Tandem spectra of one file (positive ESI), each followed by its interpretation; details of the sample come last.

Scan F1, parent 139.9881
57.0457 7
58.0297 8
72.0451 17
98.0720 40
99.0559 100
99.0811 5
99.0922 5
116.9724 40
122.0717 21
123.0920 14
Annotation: Reads as inorganic or metal-containing ion. This scan alone may not settle the call. Eluted at 7.8 min.

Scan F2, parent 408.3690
89.0604 81
133.0862 31
171.9772 4
195.1230 100 C8H19O5+
230.9800 3
263.7346 3
292.3433 4
382.1869 12
382.2324 13
391.3415 17 C22H47O5+
Annotation: Ion C22H50NO5+, likely [M+NH4]+ of C22H46O5; structure open. Likely class: Organooxygen compounds. Eluted at 7.8 min.
Chance of each structure for C22H46O5 [M+NH4]+: 0.15 2-[2-[2-(2-tetradecoxyethoxy)ethoxy]ethoxy]ethanol, CCCCCCCCCCCCCCOCCOCCOCCOCCO | 0.03 CCCCCCCCCCCCC(C)OCCOCCOCCOCCO (in silico) | 0.82 none of these

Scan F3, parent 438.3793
89.0605 97
92.0098 4
133.0862 45
177.1125 5
239.1492 100 C10H23O6+
421.3513 9 C23H49O6+
Annotation: Ion C23H52NO6+, likely [M+NH4]+ of C23H48O6; structure open. Eluted at 7.8 min.
Chance of each structure for C23H48O6 [M+NH4]+: 0.20 2-[2-[2-[2-(2-tridecoxyethoxy)ethoxy]ethoxy]ethoxy]ethanol, CCCCCCCCCCCCCOCCOCCOCCOCCOCCO | 0.11 CCCCCCCCCCCC(C)OCCOCCOCCOCCOCCO (in silico) | 0.69 none of these

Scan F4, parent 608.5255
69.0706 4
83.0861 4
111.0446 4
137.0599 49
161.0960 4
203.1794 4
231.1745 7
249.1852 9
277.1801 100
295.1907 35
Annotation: Formula candidates: C37H70NO5+, score 0.70. Top candidate: [M+NH4]+ of C37H66O5. Under C37H70NO5+: assigned ions: 295.1907 C17H27O4+, 277.1801 C17H25O3+, 249.1852 C16H25O2+, 231.1745 C16H23O+, 203.1794 C15H23+, 161.0960 C11H13O+, 137.0599 C8H9O2+, 111.0446 C6H7O2+, 83.0861 C6H11+, 69.0706 C5H9+. Eluted at 7.8 min.

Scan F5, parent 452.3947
83.0860 4 C6H11+
89.0605 100
133.0861 56
151.0975 3
177.1119 7
211.8690 3
239.1489 99 C10H23O6+
411.3624 25
435.3690 7 C24H51O6+
Annotation: Likely CCCCCCCCCCCCCCOCCOCCOCCOCCOCCO or a close isomer (C24H50O6, [M+NH4]+). Eluted at 7.8 min.
Chance of each structure for C24H50O6 [M+NH4]+: 0.74 CCCCCCCCCCCCCCOCCOCCOCCOCCOCCO | 0.26 none of these

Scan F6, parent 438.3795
87.0447 3
89.0605 100
133.0862 45
177.1122 6
239.1491 91 C10H23O6+
382.2102 11
382.2578 9
421.3524 11 C23H49O6+
Annotation: Ion C23H52NO6+, likely [M+NH4]+ of C23H48O6; structure open. Eluted at 7.8 min.
Chance of each structure for C23H48O6 [M+NH4]+: 0.13 2-[2-[2-[2-(2-tridecoxyethoxy)ethoxy]ethoxy]ethoxy]ethanol, CCCCCCCCCCCCCOCCOCCOCCOCCOCCO | 0.08 CCCCCCCCCCCC(C)OCCOCCOCCOCCOCCO (in silico) | 0.03 CCCCCCCC(CCCCC)OCCOCCOCCOCCOCCO | 0.76 none of these

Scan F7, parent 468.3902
89.0605 100
133.0862 37
136.0482 4
177.1128 6
239.1480 5 C10H23O6+
283.1752 73 C12H27O7+
382.1986 9
382.2419 18
451.3638 14 C24H51O7+
468.3894 5 C24H54NO7+ (precursor)
Annotation: Ion C24H54NO7+, likely [M+NH4]+ of C24H50O7; structure open. Eluted at 7.9 min.
Chance of each structure for C24H50O7 [M+NH4]+: 0.14 Hexaethylene glycol monododecyl ether, CCCCCCCCCCCCOCCOCCOCCOCCOCCOCCO | 0.10 CCCCCCCCCCC(C)OCCOCCOCCOCCOCCOCCO (in silico) | 0.05 CC(C)CC(C)CC(CC(C)C)OCCOCCOCCOCCOCCOCCO | 0.71 none of these

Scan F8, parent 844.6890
60.0454 58 C2H6NO+
83.0861 9 C6H11+
95.0858 8 C7H11+
97.1020 8 C7H13+
109.1014 7 C8H13+
262.2532 47 C18H32N+
280.2637 21 C18H34NO+
298.2744 9 C18H36NO2+
664.6254 48 C42H82NO4+
682.6353 100 C42H84NO5+
Annotation: A weak lead: HexCer 42:1;O4, C48H93NO10, [M+H]+. Eluted at 7.9 min.

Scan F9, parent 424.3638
57.0707 5 C4H9+
71.0863 5 C5H11+
89.0605 100
133.0863 53
177.1113 5
195.1229 6 C8H19O5+
239.1496 87 C10H23O6+
382.1932 14
382.2389 12
407.3384 13 C22H47O6+
Annotation: Likely Laureth-5, CCCCCCCCCCCCOCCOCCOCCOCCOCCO or a close isomer (C22H46O6, [M+NH4]+). Eluted at 7.9 min.
Chance of each structure for C22H46O6 [M+NH4]+: 0.28 Laureth-5, CCCCCCCCCCCCOCCOCCOCCOCCOCCO | 0.17 CCCCCCCCCCC(C)OCCOCCOCCOCCOCCO | 0.09 CCCCCCCCCC(CC)OCCOCCOCCOCCOCCO | 0.04 CCCCCCCC(CCCC)OCCOCCOCCOCCOCCO | 0.42 none of these

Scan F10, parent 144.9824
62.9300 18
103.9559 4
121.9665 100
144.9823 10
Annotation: Reads as inorganic or metal-containing ion. Eluted at 7.9 min.

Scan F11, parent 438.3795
89.0605 93
133.0862 48
151.0965 3
177.1116 5
239.1493 100 C10H23O6+
421.3524 10 C23H49O6+
Annotation: Ion C23H52NO6+, likely [M+NH4]+ of C23H48O6; structure open. Likely class: Organooxygen compounds. Eluted at 7.9 min.
Chance of each structure for C23H48O6 [M+NH4]+: 0.20 2-[2-[2-[2-(2-tridecoxyethoxy)ethoxy]ethoxy]ethoxy]ethanol, CCCCCCCCCCCCCOCCOCCOCCOCCOCCO | 0.11 CCCCCCCCCCCC(C)OCCOCCOCCOCCOCCO (in silico) | 0.69 none of these

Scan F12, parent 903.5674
382.2125 23 C22H28N3O3+
382.2585 17
531.2383 9
547.1989 7 C32H27N4O5+
565.2203 7 C35H33O7+
591.2585 26 C35H35N4O5+
607.2236 12 C34H31N4O7+
625.2350 12
885.5524 11 C55H73N4O6+
903.5615 100 C55H75N4O7+ (precursor)
Annotation: Ion C55H75N4O7+, likely [M+H]+ of C55H74N4O7; structure open. This scan alone may not settle the call. Eluted at 7.9 min.
Chance of each structure for C55H74N4O7 [M+H]+: 0.19 C=Cc1c(C)c2cc3nc(c4c5nc(cc6[nH]c(cc1[nH]2)c(C)c6CC)C(C)=C5C(=O)OC4(O)C(=O)OC)C(CCC(=O)OCC=C(C)CCCC(C)CCCC(C)CCCC(C)C)C3C | 0.07 C=Cc1c(C)c2cc3nc(c4c5[nH]c(cc6nc(cc1[nH]2)C(CO)=C6CC)c(C)c5C(=O)C4(O)C(=O)OC)C(CCC(=O)OCC=C(C)CCCC(C)CCCC(C)CCCC(C)C)C3C (in silico) | 0.74 none of these

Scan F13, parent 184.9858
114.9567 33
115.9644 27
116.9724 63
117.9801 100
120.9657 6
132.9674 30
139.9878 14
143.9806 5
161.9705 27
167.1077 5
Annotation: Reads as inorganic or metal-containing ion. Eluted at 7.9 min.

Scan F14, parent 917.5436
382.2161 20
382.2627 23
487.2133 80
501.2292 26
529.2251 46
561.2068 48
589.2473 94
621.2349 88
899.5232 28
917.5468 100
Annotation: No annotation. Eluted at 7.9 min.

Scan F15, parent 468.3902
89.0604 85
133.0860 38
177.1118 9
283.1752 100 C12H27O7+
382.1584 8
382.2014 23
382.2440 9
411.6682 5
451.3649 8 C24H51O7+
468.3877 9 C24H54NO7+ (precursor)
Annotation: Ion C24H54NO7+, likely [M+NH4]+ of C24H50O7; structure open. Eluted at 7.9 min.
Chance of each structure for C24H50O7 [M+NH4]+: 0.14 Hexaethylene glycol monododecyl ether, CCCCCCCCCCCCOCCOCCOCCOCCOCCOCCO | 0.10 CCCCCCCCCCC(C)OCCOCCOCCOCCOCCOCCO (in silico) | 0.05 CC(C)CC(C)CC(CC(C)C)OCCOCCOCCOCCOCCOCCO | 0.71 none of these

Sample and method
Species: Globba schomburgkii
Mass spectrometer: Q Exactive
Run details: material: leaves; extract: ethyl acetate (100%); method: Q Exactive, reverse phase C18, ESI positive
Study: sdiv ecometabolomics toydataset
Tags: ecometabolomics
MassIVE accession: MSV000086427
